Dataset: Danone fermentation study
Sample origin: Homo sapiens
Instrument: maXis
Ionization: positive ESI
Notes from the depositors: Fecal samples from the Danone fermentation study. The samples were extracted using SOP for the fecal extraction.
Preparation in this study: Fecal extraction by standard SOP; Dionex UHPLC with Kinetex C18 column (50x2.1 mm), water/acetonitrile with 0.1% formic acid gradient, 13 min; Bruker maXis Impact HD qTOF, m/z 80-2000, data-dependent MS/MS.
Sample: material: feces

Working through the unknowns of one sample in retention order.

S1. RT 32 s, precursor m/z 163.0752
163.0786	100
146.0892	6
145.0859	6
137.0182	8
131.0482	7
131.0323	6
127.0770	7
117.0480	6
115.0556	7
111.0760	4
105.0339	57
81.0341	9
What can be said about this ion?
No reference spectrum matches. Tentative formulas, best first: C10H11O2+ 0.41. Mass differences fit CH4O to 131.0482. Small ions: 81.0341 C5H5O+.

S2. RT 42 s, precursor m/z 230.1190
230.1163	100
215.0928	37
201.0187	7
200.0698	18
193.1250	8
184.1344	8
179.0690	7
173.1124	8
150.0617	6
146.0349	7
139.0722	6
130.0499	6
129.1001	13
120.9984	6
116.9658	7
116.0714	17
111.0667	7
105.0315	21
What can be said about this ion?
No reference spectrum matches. No formula scored well. Small ions: 111.0667 C4H7N4+.

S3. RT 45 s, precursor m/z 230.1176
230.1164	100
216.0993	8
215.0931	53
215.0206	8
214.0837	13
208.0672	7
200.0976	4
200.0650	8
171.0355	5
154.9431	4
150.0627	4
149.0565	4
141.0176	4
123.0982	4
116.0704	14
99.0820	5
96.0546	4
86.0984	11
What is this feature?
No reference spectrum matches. No formula scored well.

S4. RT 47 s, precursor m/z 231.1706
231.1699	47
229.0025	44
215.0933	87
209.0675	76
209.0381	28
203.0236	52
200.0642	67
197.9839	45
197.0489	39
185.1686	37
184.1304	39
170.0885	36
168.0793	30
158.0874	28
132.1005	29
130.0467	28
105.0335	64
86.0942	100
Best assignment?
Ion formula C11H23N2O3+; adduct and structure open. This scan alone may not settle the call.

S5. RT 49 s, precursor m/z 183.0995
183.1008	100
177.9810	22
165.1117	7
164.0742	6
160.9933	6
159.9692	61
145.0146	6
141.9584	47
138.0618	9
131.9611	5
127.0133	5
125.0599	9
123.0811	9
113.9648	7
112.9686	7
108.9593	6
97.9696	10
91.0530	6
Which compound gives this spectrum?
Likely inorganic or metal-containing ion. This scan alone may not settle the call. Estimated probability 0.73.

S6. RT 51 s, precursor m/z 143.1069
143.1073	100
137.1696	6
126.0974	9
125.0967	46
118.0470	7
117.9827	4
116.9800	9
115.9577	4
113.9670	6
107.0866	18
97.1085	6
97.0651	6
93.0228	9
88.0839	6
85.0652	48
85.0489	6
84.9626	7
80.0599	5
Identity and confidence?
C8H15O2+; most likely C8H14O2 as [M+H]+. No structure assigned. Estimated probability 0.80.

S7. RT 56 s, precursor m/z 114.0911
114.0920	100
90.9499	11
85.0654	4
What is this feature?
Ion formula probably C6H12NO+.

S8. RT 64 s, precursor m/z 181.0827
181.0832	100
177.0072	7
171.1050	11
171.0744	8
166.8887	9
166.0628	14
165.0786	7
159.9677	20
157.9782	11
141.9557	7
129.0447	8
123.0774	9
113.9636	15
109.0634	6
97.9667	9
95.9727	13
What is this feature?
Likely inorganic or metal-containing ion. This scan alone may not settle the call. Estimated probability 0.65.

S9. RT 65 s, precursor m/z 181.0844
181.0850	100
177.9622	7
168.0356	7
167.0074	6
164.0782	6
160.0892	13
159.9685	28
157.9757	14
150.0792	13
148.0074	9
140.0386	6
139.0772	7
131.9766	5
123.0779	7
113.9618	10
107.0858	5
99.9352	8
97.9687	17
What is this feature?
Likely inorganic or metal-containing ion. This scan alone may not settle the call. Estimated probability 0.76.

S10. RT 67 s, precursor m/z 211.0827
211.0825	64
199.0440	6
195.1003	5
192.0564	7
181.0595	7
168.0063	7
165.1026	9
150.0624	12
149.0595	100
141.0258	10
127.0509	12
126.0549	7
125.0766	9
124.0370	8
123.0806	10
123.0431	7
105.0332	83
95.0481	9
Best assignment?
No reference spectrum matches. Tentative formulas, best first: C8H11N4O3+ 0.45.

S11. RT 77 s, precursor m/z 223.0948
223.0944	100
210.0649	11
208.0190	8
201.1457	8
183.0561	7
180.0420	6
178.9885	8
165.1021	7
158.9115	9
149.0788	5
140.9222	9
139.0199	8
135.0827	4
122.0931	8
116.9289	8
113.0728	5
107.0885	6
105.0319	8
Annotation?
Ion formula probably C10H16NaO4+. This scan alone may not settle the call.

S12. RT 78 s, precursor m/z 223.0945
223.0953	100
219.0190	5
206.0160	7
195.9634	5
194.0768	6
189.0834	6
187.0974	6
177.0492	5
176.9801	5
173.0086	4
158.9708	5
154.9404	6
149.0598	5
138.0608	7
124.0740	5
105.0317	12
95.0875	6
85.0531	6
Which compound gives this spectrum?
Ion formula probably C10H16NaO4+.

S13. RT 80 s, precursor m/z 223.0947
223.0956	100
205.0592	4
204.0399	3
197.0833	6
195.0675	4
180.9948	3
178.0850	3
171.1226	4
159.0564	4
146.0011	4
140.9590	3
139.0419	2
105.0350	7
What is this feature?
Ion formula probably C10H16NaO4+. This scan alone may not settle the call.

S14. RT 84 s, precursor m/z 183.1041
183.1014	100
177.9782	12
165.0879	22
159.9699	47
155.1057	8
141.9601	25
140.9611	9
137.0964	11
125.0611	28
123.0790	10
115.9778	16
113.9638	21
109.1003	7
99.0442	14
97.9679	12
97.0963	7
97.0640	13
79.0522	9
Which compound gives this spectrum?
Likely inorganic or metal-containing ion. This scan alone may not settle the call. Estimated probability 0.76.

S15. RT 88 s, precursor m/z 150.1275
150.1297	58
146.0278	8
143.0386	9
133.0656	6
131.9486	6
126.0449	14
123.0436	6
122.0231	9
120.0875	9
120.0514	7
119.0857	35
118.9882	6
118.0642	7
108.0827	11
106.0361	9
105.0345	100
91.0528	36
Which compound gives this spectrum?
Ion formula C10H16N+; adduct and structure open. This scan alone may not settle the call.
